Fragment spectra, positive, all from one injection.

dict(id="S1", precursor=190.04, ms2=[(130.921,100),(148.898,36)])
Likely inorganic or metal-containing ion. This scan alone may not settle the call. Retention 700 s.

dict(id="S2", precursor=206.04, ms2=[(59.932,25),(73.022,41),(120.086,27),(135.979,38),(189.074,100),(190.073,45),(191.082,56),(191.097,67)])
Likely inorganic or metal-containing ion. This scan alone may not settle the call. Retention 690 s.

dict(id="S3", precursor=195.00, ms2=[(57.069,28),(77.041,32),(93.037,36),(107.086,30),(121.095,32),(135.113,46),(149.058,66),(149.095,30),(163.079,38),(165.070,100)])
Not annotated. Retention 694 s.

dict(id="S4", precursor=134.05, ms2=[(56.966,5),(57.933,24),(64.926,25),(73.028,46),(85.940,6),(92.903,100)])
Likely inorganic or metal-containing ion. This scan alone may not settle the call. Retention 703 s.

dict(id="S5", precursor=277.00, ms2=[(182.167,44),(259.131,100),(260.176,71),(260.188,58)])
Likely inorganic or metal-containing ion. This scan alone may not settle the call. Retention 698 s.

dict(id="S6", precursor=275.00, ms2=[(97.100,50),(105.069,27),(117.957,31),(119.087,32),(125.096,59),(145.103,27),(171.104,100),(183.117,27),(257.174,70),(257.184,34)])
No annotation. Retention 694 s.

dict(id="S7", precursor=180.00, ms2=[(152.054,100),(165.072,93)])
Likely inorganic or metal-containing ion. This scan alone may not settle the call. Retention 691 s.

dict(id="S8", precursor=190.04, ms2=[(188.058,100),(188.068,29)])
Likely inorganic or metal-containing ion. This scan alone may not settle the call. Retention 689 s.

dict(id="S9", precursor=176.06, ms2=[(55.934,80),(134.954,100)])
Likely inorganic or metal-containing ion. This scan alone may not settle the call. Retention 702 s.

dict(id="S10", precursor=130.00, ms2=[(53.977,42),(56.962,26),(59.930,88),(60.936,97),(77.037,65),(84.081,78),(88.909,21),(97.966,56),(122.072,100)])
Likely inorganic or metal-containing ion. This scan alone may not settle the call. Retention 699 s.

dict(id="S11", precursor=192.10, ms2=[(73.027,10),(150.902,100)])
Likely inorganic or metal-containing ion. This scan alone may not settle the call. Retention 708 s.

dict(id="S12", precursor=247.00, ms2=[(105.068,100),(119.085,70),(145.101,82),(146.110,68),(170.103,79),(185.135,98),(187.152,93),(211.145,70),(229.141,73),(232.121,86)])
No confident match or formula. Retention 691 s.

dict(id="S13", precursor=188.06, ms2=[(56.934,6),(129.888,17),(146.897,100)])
Likely inorganic or metal-containing ion. This scan alone may not settle the call. Retention 702 s.

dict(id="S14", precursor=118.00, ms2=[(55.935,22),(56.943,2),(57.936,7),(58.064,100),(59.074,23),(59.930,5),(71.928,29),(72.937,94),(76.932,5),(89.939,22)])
Likely inorganic or metal-containing ion. Retention 709 s.

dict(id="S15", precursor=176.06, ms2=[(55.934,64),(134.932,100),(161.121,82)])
Likely inorganic or metal-containing ion. This scan alone may not settle the call. Retention 705 s.

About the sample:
Organism or sample type: Mus musculus
MS platform: ABI Sciex 5600 TripleTOF
Preparation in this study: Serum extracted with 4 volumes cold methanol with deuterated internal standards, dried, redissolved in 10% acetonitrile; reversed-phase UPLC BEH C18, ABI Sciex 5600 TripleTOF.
Genotype: Ahr knockout (Ahr-/-)
Material: serum
Treatment: none (chow diet)
Sample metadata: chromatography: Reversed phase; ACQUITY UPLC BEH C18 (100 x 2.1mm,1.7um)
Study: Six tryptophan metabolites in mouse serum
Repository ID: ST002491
